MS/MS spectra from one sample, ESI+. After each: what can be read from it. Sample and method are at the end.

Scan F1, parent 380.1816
72.0811 = 312 = C4H10N+
120.0809 = 610 = C8H10N+
127.0867 = 102 = C6H11N2O+
142.0864 = 109 = C7H12NO2+
166.0864 = 169 = C9H12NO2+
187.1079 = 1000 = C8H15N2O3+
215.1030 = 176 = C9H15N2O4+
217.0977 = 67 = C12H13N2O2+
235.1078 = 68 = C12H15N2O3+
263.1025 = 79 = C13H15N2O4+
Likely Asp-Val-Phe, CC(C)C(NC(=O)C(N)CC(=O)O)C(=O)NC(Cc1ccccc1)C(=O)O or a close isomer (C18H25N3O6, [M+H]+). Likely class: Polypeptides. Estimated probability 0.71. It comes off at 1.9 min.
Structure candidates for C18H25N3O6 [M+H]+, most likely first: Asp-Val-Phe, CC(C)C(NC(=O)C(N)CC(=O)O)C(=O)NC(Cc1ccccc1)C(=O)O: 71% | other: 29%

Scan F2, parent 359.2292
70.0654 = 362 = C4H8N+
86.0965 = 1000 = C5H12N+
120.0808 = 119 = C8H10N+
183.1129 = 123 = C9H15N2O2+
200.1394 = 191 = C9H18N3O2+
201.1235 = 347 = C9H17N2O3+
213.1235 = 201 = C10H17N2O3+
217.1337 = 119 = C13H17N2O+
228.1344 = 170 = C10H18N3O3+
229.1184 = 146 = C10H17N2O4+
Tentatively Asn-Leu-Ile, CCC(C)C(NC(=O)C(CC(C)C)NC(=O)C(N)CC(N)=O)C(=O)O or a related isomer (C16H30N4O5, [M+H]+). Likely class: Polypeptides. Estimated probability 0.52. It comes off at 1.9 min.

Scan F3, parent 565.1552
177.0547 = 414 = C10H9O3+
207.0653 = 870 = C11H11O4+
295.0595 = 419 = C17H11O5+
307.0595 = 354 = C18H11O5+
325.0704 = 636 = C18H13O6+
337.0705 = 475 = C19H13O6+
349.0709 = 521
379.0815 = 1000
397.0921 = 518 = C21H17O8+
409.0921 = 453
Composition C26H29O14+; not identified further. Estimated probability 1.00. It comes off at 1.9 min.

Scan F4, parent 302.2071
69.0702 = 38
86.0965 = 1000 = C5H12N+
132.1020 = 111 = C6H14NO2+
143.1180 = 349 = C7H15N2O+
171.1129 = 150 = C8H15N2O2+
189.1234 = 105 = C8H17N2O3+
Tentatively Gly-Leu-Ile, CCC(C)C(NC(=O)C(CC(C)C)NC(=O)CN)C(=O)O or a related isomer (C14H27N3O4, [M+H]+). Estimated probability 0.50. It comes off at 1.9 min.
Structure candidates for C14H27N3O4 [M+H]+, most likely first: Gly-Ile-Ile, CCC(C)C(NC(=O)C(NC(=O)CN)C(C)CC)C(=O)O: 17% | Gly-Leu-Ile, CCC(C)C(NC(=O)C(CC(C)C)NC(=O)CN)C(=O)O: 5% | Gly-Ile-Leu, CCC(C)C(NC(=O)CN)C(=O)NC(CC(C)C)C(=O)O: 4% | other: 74%

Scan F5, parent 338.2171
69.0339 = 39
81.0337 = 72 = C5H5O+
85.0650 = 41 = C5H9O+
103.0391 = 89 = C4H7O3+
109.0285 = 43 = C6H5O2+
127.0755 = 83 = C7H11O2+
145.0286 = 269 = C9H5O2+
145.0861 = 327 = C7H13O3+
177.0549 = 1000 = C10H9O3+
321.0966 = 78
Ion formula probably C15H32NO7+. Estimated probability 0.74. It comes off at 1.9 min.

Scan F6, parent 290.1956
72.0447 = 417 = C3H6NO+
86.0965 = 339 = C5H12N+
109.1014 = 374 = C8H13+
172.1333 = 392 = C9H18NO2+
173.1176 = 283 = C9H17O3+
177.0547 = 365
196.1333 = 984 = C11H18NO2+ (C3H10O3 lost)
214.1439 = 1000 = C11H20NO3+ (C3H8O2 lost)
222.1490 = 378 = C13H20NO2+ (CH8O3 lost)
240.1596 = 331 = C13H22NO3+ (CH6O2 lost)
Ion formula probably C14H28NO5+. Estimated probability 0.57. It comes off at 2.0 min.

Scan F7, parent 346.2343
72.0811 = 122 = C4H10N+
74.0603 = 124 = C3H8NO+
86.0965 = 1000 = C5H12N+
87.0998 = 169
123.1168 = 158 = C9H15+
137.0598 = 285 = C8H9O2+
151.0391 = 174 = C8H7O3+
187.1442 = 364 = C9H19N2O2+
215.1393 = 233 = C10H19N2O3+
233.1497 = 180 = C10H21N2O4+
C16H32N3O5+; most likely C16H31N3O5 as [M+H]+. No structure assigned. A better scan would help confirm this. Estimated probability 0.87. It comes off at 2.0 min.

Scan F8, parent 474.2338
81.0700 = 137 = C6H9+
84.0809 = 111 = C5H10N+
102.0914 = 128 = C5H12NO+
123.1168 = 412 = C9H15+
159.0653 = 256 = C7H11O4+
177.0547 = 269 = C10H9O3+
203.0549 = 116 = C8H11O6+
216.1233 = 1000 = C10H18NO4+
260.1126 = 436 = C11H18NO6+
474.2333 = 321 = C22H36NO10+ (precursor)
Ion formula probably C22H36NO10+. Estimated probability 0.70. It comes off at 2.0 min.

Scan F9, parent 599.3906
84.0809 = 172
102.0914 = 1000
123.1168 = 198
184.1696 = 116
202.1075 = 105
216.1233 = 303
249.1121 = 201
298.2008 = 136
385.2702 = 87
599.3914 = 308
Small ions: 123.1168 C9H15+, 84.0809 C5H10N+. Commonly read as 84.0809 (lysine or pipecolate immonium), though other structures fit. Ranked ion formulas (unconfirmed): C31H55N2O9+ 0.30. It comes off at 2.0 min.

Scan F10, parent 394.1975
70.0654 = 82 = C4H8N+
72.0810 = 58 = C4H10N+
86.0965 = 1000 = C5H12N+
120.0809 = 214 = C8H10N+
166.0864 = 202 = C9H12NO2+
183.1129 = 101 = C9H15N2O2+
201.1235 = 166 = C9H17N2O3+
229.1186 = 240 = C10H17N2O4+
235.1074 = 45 = C12H15N2O3+
281.1130 = 151 = C13H17N2O5+
C19H28N3O6+; most likely C19H27N3O6 as [M+H]+. No structure assigned. Estimated probability 1.00. It comes off at 2.1 min.
Structure candidates for C19H27N3O6 [M+H]+, most likely first: Ile-Asp-Phe, CCC(C)C(N)C(=O)NC(CC(=O)O)C(=O)NC(Cc1ccccc1)C(=O)O: 30% | Leu-Asp-Phe, CC(C)CC(N)C(=O)NC(CC(=O)O)C(=O)NC(Cc1ccccc1)C(=O)O: 12% | other: 58%

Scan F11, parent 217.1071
83.0493 = 179 = C5H7O+
89.0598 = 152 = C4H9O2+
101.0598 = 165 = C5H9O2+
111.0441 = 653 = C6H7O2+
129.0547 = 236 = C6H9O3+ (C4H8O2 lost)
155.0704 = 1000 = C8H11O3+ (C2H6O2 lost)
173.0810 = 919 = C8H13O4+ (C2H4O lost)
184.1333 = 147
199.0964 = 96 = C10H15O4+ (H2O lost)
217.1070 = 683 = C10H17O5+ (precursor)
Tentatively Lactone G (AA-DEG), O=C1CCCCC(=O)OCCOCCO1 (C10H16O5, [M+H]+). Estimated probability 0.62. It comes off at 2.1 min.
Structure candidates for C10H16O5 [M+H]+, most likely first: Lactone G (AA-DEG), O=C1CCCCC(=O)OCCOCCO1: 62% | other: 38%

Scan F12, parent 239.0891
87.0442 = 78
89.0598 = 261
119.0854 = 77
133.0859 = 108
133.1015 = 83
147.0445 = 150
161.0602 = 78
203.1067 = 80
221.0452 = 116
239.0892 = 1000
Small ions: 89.0598 C4H9O2+, 87.0442 C4H7O2+. Commonly read as 89.0598 (polyethylene glycol unit), though other structures fit. It comes off at 2.1 min.

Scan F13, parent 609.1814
71.0494 = 242 = C4H7O+
85.0285 = 294 = C4H5O2+
89.0598 = 1000 = C4H9O2+
133.0859 = 580 = C6H13O3+
313.0699 = 639 = C17H13O6+
343.0815 = 692 = C18H15O7+
367.0814 = 403 = C20H15O7+
397.0919 = 238 = C21H17O8+
445.1131 = 239 = C22H21O10+
463.1235 = 236 = C22H23O11+
Tentatively COc1cc(-c2cc(=O)c3c(O)c(C4OC(CO)C(O)C(O)C4OC4OC(C)C(O)C(O)C4O)c(O)cc3o2)ccc1O or a related isomer (C28H32O15, [M+H]+). Likely class: Flavonoids. Estimated probability 0.51. It comes off at 2.1 min.
Structure candidates for C28H32O15 [M+H]+, most likely first: COc1cc(-c2cc(=O)c3c(O)c(C4OC(CO)C(O)C(O)C4OC4OC(C)C(O)C(O)C4O)c(O)cc3o2)ccc1O: 22% | COc1ccc(-c2cc(=O)c3c(O)c(C4OC(CO)C(O)C(O)C4OC4OC(C)C(O)C(O)C4O)c(O)cc3o2)cc1O (in silico): 8% | COc1cc2oc(-c3ccc(O)c(O)c3)cc(=O)c2c(O)c1C1OC(CO)C(O)C(O)C1OC1OC(C)C(O)C(O)C1O: 3% | other: 67%

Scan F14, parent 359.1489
119.0492 = 193 = C8H7O+
131.0492 = 556 = C9H7O+
137.0598 = 1000 = C8H9O2+
147.0441 = 130 = C9H7O2+
149.0598 = 149 = C9H9O2+
161.0598 = 317 = C10H9O2+
163.0755 = 142 = C10H11O2+
175.0754 = 321 = C11H11O2+
187.0754 = 171 = C12H11O2+
205.0860 = 177 = C12H13O3+
Tentatively COc1cc(C(O)C(CO)Oc2ccc(C=CCO)cc2OC)ccc1O or a related isomer (C20H24O7, [M+H-H2O]+). Estimated probability 0.52. It comes off at 2.1 min.
Structure candidates for C20H24O7 [M+H-H2O]+, most likely first: COc1cc(C(O)C(CO)Oc2ccc(C=CCO)cc2OC)ccc1O: 35% | other: 65%

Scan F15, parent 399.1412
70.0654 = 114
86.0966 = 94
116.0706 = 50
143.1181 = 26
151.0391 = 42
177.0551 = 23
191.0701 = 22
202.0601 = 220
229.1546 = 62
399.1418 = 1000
Small ions: 143.1181 C7H15N2O+, 116.0706 C5H10NO2+, 86.0966 C5H12N+, 70.0654 C4H8N+. Commonly read as 86.0966 (leucine or isoleucine immonium), 70.0654 (proline immonium), though other structures fit. Ranked ion formulas (unconfirmed): C18H27N2O4S2+ 0.12; C18H19N6O5+ 0.11. It comes off at 2.2 min.

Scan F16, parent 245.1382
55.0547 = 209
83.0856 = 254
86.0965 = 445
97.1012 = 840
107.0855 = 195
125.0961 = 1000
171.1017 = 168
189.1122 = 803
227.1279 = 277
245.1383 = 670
Precursor loses H2O to 227.1279, C6H10O5 to 83.0856. Small ions: 107.0855 C8H11+, 97.1012 C7H13+, 86.0965 C5H12N+, 83.0856 C6H11+, 55.0547 C4H7+. Commonly read as 86.0965 (leucine or isoleucine immonium), though other structures fit. It comes off at 2.2 min.

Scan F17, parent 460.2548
62.0604 = 50 = C2H8NO+
72.0811 = 109 = C4H10N+
81.0700 = 58 = C6H9+
86.0965 = 117 = C5H12N+
89.0598 = 120 = C4H9O2+
102.0914 = 1000 = C5H12NO+
123.1168 = 152 = C9H15+
133.0860 = 65 = C6H13O3+
301.1064 = 71
460.2538 = 232 = C22H38NO9+ (precursor)
Ion formula probably C22H38NO9+. A better scan would help confirm this. Estimated probability 0.73. It comes off at 2.2 min.
Structure candidates for C22H37NO9 [M+H]+, most likely first: COC(=O)CCC(=O)OC1CC(C)(C)N(CCOC(=O)CCC(=O)OCCO)C(C)(C)C1 (in silico): 13% | other: 87%

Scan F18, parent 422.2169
70.0655 = 481 = C4H8N+
86.0965 = 958 = C5H12N+
103.0389 = 264 = C4H7O3+
107.0493 = 515 = C7H7O+
113.0597 = 270 = C6H9O2+
120.0808 = 295 = C8H10N+
127.0754 = 299 = C7H11O2+
137.0598 = 1000 = C8H9O2+
145.0860 = 403 = C7H13O3+
175.0753 = 302 = C11H11O2+
Ion formula probably C22H32NO7+. Estimated probability 0.78. It comes off at 2.2 min.

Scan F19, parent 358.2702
86.0965 = 1000 = C5H12N+
131.0492 = 43 = C9H7O+
137.0598 = 53 = C8H9O2+
199.1805 = 449 = C11H23N2O+
227.1756 = 145 = C12H23N2O2+
245.1860 = 48 = C12H25N2O3+
C18H36N3O4+; most likely C18H35N3O4 as [M+H]+. No structure assigned. Estimated probability 0.99. It comes off at 2.2 min.
Structure candidates for C18H35N3O4 [M+H]+, most likely first: Leu-leu-leu, CC(C)CC(N)C(=O)NC(CC(C)C)C(=O)NC(CC(C)C)C(=O)O: 15% | Ile-Ile-Ile, CCC(C)C(N)C(=O)NC(C(=O)NC(C(=O)O)C(C)CC)C(C)CC: 4% | other: 81%

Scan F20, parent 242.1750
81.0701 = 550 = C6H9+
93.0700 = 677 = C7H9+
95.0857 = 406 = C7H11+
109.1013 = 413 = C8H13+
130.0501 = 498 = C5H8NO3+
161.0961 = 389 = C11H13O+ (C2H11NO2 lost)
169.0499 = 390
191.1067 = 1000
197.1174 = 405 = C11H17O3+ (C2H7N lost)
242.1747 = 507 = C13H24NO3+ (precursor)
Ion formula probably C13H24NO3+. Estimated probability 0.86. It comes off at 2.2 min.

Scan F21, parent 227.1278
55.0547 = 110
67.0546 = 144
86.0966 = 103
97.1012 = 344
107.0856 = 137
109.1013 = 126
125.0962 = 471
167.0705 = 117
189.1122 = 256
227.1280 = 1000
Small ions: 125.0962 C8H13O+, 109.1013 C8H13+, 107.0856 C8H11+, 97.1012 C7H13+, 86.0966 C5H12N+, 67.0546 C5H7+, 55.0547 C4H7+. Commonly read as 86.0966 (leucine or isoleucine immonium), though other structures fit. It comes off at 2.2 min.

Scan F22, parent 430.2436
81.0701 = 83 = C6H9+
84.0809 = 64 = C5H10N+ tetrahydropyridinium (piperidine type)
99.0441 = 50 = C5H7O2+
102.0914 = 76 = C5H12NO+
115.0390 = 117 = C5H7O3+ (piece *C(=O)CCC(=O)OC)
123.1169 = 254 = C9H15+
159.0653 = 253 = C7H11O4+ (piece *CCOC(=O)CCC(=O)OC)
216.1233 = 1000 = C10H18NO4+
217.1266 = 44
430.2438 = 271 = C21H36NO8+ (precursor)
Likely COC(=O)CCC(=O)OCCN1C(C)(C)CC(OC(=O)CCC(=O)OC)CC1(C)C (C21H35NO8, [M+H]+). Estimated probability 0.78. It comes off at 2.2 min.
Structure candidates for C21H35NO8 [M+H]+, most likely first: COC(=O)CCC(=O)OCCN1C(C)(C)CC(OC(=O)CCC(=O)OC)CC1(C)C: 78% | other: 22%

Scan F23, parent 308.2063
81.0700 = 312 = C6H9+
86.0965 = 268 = C5H12N+
95.0856 = 182 = C7H11+
119.0855 = 155 = C9H11+
123.1169 = 406 = C9H15+
145.0285 = 232
147.0441 = 378 = C9H7O2+
152.0568 = 260
177.0547 = 1000
202.1083 = 177
Ion formula probably C14H30NO6+. This ion alone may not settle the call. Estimated probability 0.63. It comes off at 2.3 min.

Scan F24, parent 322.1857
81.0337 = 265 = C5H5O+
86.0965 = 373
137.0598 = 1000 = C8H9O2+
161.0598 = 892 = C10H9O2+
167.0704 = 262 = C9H11O3+
199.0758 = 335
231.0809 = 294
259.0748 = 308
263.1072 = 324
291.1013 = 941
Composition C14H28NO7+; not identified further. A better scan would help confirm this. Estimated probability 0.97. It comes off at 2.3 min.

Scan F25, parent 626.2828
70.0654 = 123
85.0286 = 115 = C4H5O2+
86.0967 = 75
127.0392 = 92 = C6H7O3+
137.0598 = 86 = C8H9O2+
167.0704 = 88 = C9H11O3+
189.0910 = 117 = C12H13O2+
205.0474 = 1000
206.0509 = 156
219.1018 = 839 = C13H15O3+
Ion formula probably C30H44NO13+. A better scan would help confirm this. Estimated probability 0.56. It comes off at 2.3 min.

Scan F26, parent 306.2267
133.1013 = 483 = C10H13+
143.0704 = 204 = C7H11O3+
147.1170 = 284 = C11H15+
151.1120 = 221 = C10H15O+
175.1119 = 500 = C12H15O+
193.1225 = 1000 = C12H17O2+
207.1382 = 190 = C13H19O2+ (C2H13NO3 lost)
211.1331 = 510 = C12H19O3+ (C3H13NO2 lost)
225.1487 = 331 = C13H21O3+ (C2H11NO2 lost)
243.1591 = 872 = C13H23O4+ (C2H9NO lost)
Ion formula probably C15H32NO5+. Estimated probability 0.69. It comes off at 2.3 min.

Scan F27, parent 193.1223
58.0656 = 49
105.0700 = 472 = C8H9+ (C4H8O2 lost)
115.0544 = 65 = C9H7+ (C3H10O2 lost)
133.0648 = 658 = C9H9O+ (C3H8O lost)
133.1012 = 91 = C10H13+ (C2H4O2 lost)
135.0441 = 134 = C8H7O2+ (C4H10 lost)
135.0805 = 73 = C9H11O+ (C3H6O lost)
161.0599 = 1000
162.0633 = 76
193.1214 = 48 = C12H17O2+ (precursor)
Composition C12H17O2+; not identified further. Estimated probability 0.99. It comes off at 2.3 min.

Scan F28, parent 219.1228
55.0548 = 292 = C4H7+
83.0494 = 229 = C5H7O+
95.0857 = 312 = C7H11+
101.0598 = 1000 = C5H9O2+
131.0859 = 176
159.0442 = 226
159.0809 = 167
159.1019 = 154 = C8H15O3+ (C2H4O2 lost)
189.0913 = 384
201.0911 = 188
Ion formula probably C10H19O5+. Estimated probability 0.79. It comes off at 2.3 min.

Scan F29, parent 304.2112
95.0856 = 34
107.0491 = 36
127.0391 = 107 = C6H7O3+
130.0651 = 36
137.0599 = 1000 = C8H9O2+
138.0632 = 271
149.0964 = 67 = C10H13O+
167.0706 = 38
209.1177 = 39
223.1328 = 53 = C13H19O3+ (C2H11NO2 lost)
Ion formula probably C15H30NO5+. A better scan would help confirm this. Estimated probability 0.78. It comes off at 2.3 min.

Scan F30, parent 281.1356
107.0493 = 45 = C7H7O+
125.0210 = 108 = C4H6NaO3+
145.0654 = 13 = C10H9O+
179.1044 = 228 = C9H16NaO2+
187.0750 = 12
191.0697 = 17
207.1003 = 14 = C10H16NaO3+ (C3H6O2 lost)
221.0984 = 18
263.0919 = 13
281.1358 = 1000 = C13H22NaO5+ (precursor)
Ion formula probably C13H22NaO5+. Estimated probability 0.66. It comes off at 2.3 min.

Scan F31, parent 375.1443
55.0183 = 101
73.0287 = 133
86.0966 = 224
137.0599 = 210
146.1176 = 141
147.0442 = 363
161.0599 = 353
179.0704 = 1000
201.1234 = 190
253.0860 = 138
Small ions: 86.0966 C5H12N+, 73.0287 C3H5O2+, 55.0183 C3H3O+. Commonly read as 86.0966 (leucine or isoleucine immonium), though other structures fit. It comes off at 2.4 min.

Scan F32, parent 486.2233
137.0598 = 431 = C8H9O2+
201.0547 = 533 = C12H9O3+
277.0856 = 139 = C18H13O3+
290.0568 = 152
305.0803 = 598
307.0958 = 193 = C19H15O4+
325.1069 = 579 = C19H17O5+
337.1069 = 1000 = C20H17O5+
439.1867 = 201 = C24H27N2O6+ (CH5NO lost)
469.1974 = 147 = C25H29N2O7+ (NH3 lost)
Ion formula probably C25H32N3O7+. Estimated probability 0.77. It comes off at 2.4 min.
Structure candidates for C25H31N3O7 [M+H]+, most likely first: COc1cc(C2Oc3c(OC)cc(C=CC(=O)NCCCCNC(N)=O)cc3C2CO)ccc1O: 15% | other: 85%

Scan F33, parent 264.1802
67.0546 = 348 = C5H7+
109.1013 = 785 = C8H13+
145.0650 = 281 = C10H9O+
155.1069 = 254 = C9H15O2+
173.0599 = 562
173.1174 = 582 = C9H17O3+ (C3H9NO2 lost)
190.0627 = 176
205.0863 = 488
217.0862 = 312
229.1437 = 1000 = C12H21O4+ (H2O + NH3 lost)
C12H26NO5+; most likely C12H22O5 as [M+NH4]+. No structure assigned. A better scan would help confirm this. Estimated probability 0.83. It comes off at 2.4 min.

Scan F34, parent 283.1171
57.0340 = 150 = C3H5O+
75.0443 = 88 = C3H7O2+
121.0285 = 33
145.0285 = 267 = C9H5O2+
167.0704 = 73 = C9H11O3+
177.0548 = 1000 = C10H9O3+
178.0581 = 44
194.0575 = 198 = C10H10O4+•
207.0653 = 48 = C11H11O4+ (C3H8O2 lost)
209.0810 = 146 = C11H13O4+ (C3H6O2 lost)
Tentatively COC(=O)C=Cc1ccc(OCC(O)CO)c(OC)c1 or a related isomer (C14H18O6, [M+H]+). Estimated probability 0.51. It comes off at 2.4 min.
Structure candidates for C14H18O6 [M+H]+, most likely first: COC(=O)C=Cc1ccc(OCC(O)CO)c(OC)c1: 35% | other: 65%

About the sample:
Source given for the study: environmental samples
Instrument: Q Exactive
Preparation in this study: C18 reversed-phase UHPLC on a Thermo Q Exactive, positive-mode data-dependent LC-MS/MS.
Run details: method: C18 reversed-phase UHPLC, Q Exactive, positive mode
Data set: EMP 500 Metabolomics
Tags: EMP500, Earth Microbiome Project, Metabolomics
